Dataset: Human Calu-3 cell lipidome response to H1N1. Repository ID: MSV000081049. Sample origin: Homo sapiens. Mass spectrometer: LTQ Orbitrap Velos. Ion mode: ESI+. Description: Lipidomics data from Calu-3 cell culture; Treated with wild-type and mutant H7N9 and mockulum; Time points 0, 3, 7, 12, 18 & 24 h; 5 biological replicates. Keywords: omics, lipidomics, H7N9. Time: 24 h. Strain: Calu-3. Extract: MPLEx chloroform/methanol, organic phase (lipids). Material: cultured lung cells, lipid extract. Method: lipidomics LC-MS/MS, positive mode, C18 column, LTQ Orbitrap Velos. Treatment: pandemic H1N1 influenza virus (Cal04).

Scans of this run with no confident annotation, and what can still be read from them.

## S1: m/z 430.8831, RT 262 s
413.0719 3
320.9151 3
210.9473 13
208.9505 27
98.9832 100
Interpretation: Likely inorganic or metal-containing ion.

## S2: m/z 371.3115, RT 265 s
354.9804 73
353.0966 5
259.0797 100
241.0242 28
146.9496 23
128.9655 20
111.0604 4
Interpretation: The ion is C22H43O4+. This scan alone may not settle the call. Some main peaks are unassigned, so the spectrum may be mixed.

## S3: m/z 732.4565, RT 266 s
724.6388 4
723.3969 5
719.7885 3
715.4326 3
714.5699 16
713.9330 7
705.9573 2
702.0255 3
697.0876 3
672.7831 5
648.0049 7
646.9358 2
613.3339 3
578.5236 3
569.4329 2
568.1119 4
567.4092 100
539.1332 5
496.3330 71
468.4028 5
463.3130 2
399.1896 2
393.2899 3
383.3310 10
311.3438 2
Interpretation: Likely formula C37H61N7O8 ([M+H]+, ion C37H62N7O8+). This scan alone may not settle the call.

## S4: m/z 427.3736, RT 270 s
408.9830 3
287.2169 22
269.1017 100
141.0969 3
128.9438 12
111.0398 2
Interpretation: The ion is C26H51O4+. This scan alone may not settle the call. Some main peaks are unassigned, so the spectrum may be mixed.

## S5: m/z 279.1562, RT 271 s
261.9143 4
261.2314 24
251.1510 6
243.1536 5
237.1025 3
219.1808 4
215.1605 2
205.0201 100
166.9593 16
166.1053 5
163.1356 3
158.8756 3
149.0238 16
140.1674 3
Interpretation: The ion is C16H23O4+. This scan alone may not settle the call. Some main peaks are unassigned, so the spectrum may be mixed.

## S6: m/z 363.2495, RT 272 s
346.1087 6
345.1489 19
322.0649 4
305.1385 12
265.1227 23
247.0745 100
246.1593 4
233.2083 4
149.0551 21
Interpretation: The ion is C22H35O4+. This scan alone may not settle the call. Some main peaks are unassigned, so the spectrum may be mixed.

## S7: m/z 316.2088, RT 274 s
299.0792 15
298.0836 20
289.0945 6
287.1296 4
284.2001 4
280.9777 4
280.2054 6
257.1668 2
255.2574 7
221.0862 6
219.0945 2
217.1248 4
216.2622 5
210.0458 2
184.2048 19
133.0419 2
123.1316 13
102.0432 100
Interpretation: The ion is C16H30NO5+. This scan alone may not settle the call. Some main peaks are unassigned, so the spectrum may be mixed.

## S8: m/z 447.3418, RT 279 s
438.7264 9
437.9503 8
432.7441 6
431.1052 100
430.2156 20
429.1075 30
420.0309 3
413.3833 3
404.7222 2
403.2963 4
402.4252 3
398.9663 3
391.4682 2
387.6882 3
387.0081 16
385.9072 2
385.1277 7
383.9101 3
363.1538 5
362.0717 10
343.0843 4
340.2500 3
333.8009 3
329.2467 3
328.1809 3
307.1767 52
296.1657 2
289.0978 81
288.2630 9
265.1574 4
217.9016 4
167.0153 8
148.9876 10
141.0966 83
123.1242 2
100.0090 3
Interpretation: Tentative composition C28H47O4+. This scan alone may not settle the call. Some main peaks are unassigned, so the spectrum may be mixed.

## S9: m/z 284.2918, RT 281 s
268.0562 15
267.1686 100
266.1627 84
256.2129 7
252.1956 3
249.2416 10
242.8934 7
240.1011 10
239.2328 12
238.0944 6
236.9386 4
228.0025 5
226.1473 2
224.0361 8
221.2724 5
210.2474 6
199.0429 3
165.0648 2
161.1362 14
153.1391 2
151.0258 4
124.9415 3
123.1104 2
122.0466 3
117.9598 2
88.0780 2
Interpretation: Tentative composition C18H38NO+. This scan alone may not settle the call. Some main peaks are unassigned, so the spectrum may be mixed.

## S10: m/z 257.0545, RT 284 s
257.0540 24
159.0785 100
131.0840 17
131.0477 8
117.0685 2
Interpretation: Mass differences fit H3PO4 to 159.0785. Tentative formulas, best first: C11H14O5P+, score 0.71. Top candidate: [M+H]+ of C11H13O5P. Under C11H14O5P+: fragments: 159.0785 C11H11O+, 131.0840 C10H11+, 131.0477 C9H7O+. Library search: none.

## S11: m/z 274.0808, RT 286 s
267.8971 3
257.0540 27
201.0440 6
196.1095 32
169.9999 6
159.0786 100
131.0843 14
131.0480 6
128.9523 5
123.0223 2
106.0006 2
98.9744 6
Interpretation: Tentative composition C11H17NO5P+.
Peak formulas, by exact mass: m/z 131.0480 C9H7O+ loss of C2H10NO4P; m/z 131.0843 C10H11+ loss of CH6NO5P; m/z 257.0540 C11H14O5P+ loss of NH3

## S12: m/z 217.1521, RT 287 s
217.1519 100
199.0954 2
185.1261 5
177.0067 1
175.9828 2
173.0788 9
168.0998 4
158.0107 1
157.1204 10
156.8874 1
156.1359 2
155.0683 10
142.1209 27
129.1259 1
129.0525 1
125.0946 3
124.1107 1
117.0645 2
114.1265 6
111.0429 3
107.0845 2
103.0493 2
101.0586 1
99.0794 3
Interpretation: Tentative composition C10H21N2O3+.
Peak formulas, by exact mass: m/z 99.0794 C6H11O+ loss of C4H10N2O2; m/z 103.0493 C3H7N2O2+ loss of C7H14O; m/z 107.0845 C8H11+ loss of C2H10N2O3; m/z 111.0429 C6H7O2+ loss of C4H14N2O; m/z 114.1265 C7H16N+ loss of C3H5NO3; m/z 117.0645 C4H9N2O2+ loss of C6H12O; m/z 124.1107 C8H14N+ loss of C2H7NO3; m/z 125.0946 C8H13O+ loss of C2H8N2O2; m/z 129.1259 C8H17O+ loss of C2H4N2O2; m/z 142.1209 C8H16NO+ loss of C2H5NO2; m/z 156.1359 C9H18NO+ loss of CH3NO2; m/z 157.1204 C9H17O2+ loss of CH4N2O; m/z 168.0998 C9H14NO2+ loss of CH7NO; m/z 185.1261 C9H17N2O2+ loss of CH4O; m/z 217.1519 C10H21N2O3+ precursor

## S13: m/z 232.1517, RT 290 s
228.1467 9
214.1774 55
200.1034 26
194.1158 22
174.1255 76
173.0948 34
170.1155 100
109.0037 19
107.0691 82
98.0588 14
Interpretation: Tentative composition C11H22NO4+. This scan alone may not settle the call.

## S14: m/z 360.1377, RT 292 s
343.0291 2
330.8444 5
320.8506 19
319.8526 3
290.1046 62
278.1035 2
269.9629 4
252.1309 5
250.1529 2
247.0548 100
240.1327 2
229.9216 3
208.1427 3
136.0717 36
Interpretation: Likely formula C17H23NO6 ([M+Na]+, ion C17H23NNaO6+).
Peak formulas, by exact mass: m/z 136.0717 C6H11NNaO+; m/z 247.0548 C11H12NaO5+ loss of C6H11NO
Chance of each structure for C17H23NO6 [M+Na]+: COc1cc(C=CC(=O)O)cc(OC)c1OC(=O)CCCCCN (in silico) 0.16; something else 0.84

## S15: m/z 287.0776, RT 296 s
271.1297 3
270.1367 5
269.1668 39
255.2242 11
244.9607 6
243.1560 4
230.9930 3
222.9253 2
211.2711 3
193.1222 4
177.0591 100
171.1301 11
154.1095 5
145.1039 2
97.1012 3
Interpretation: Tentative composition C9H21O6P2+. This scan alone may not settle the call.

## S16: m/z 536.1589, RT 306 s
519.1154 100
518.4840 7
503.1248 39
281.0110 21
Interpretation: Likely siloxane background ion. This scan alone may not settle the call.
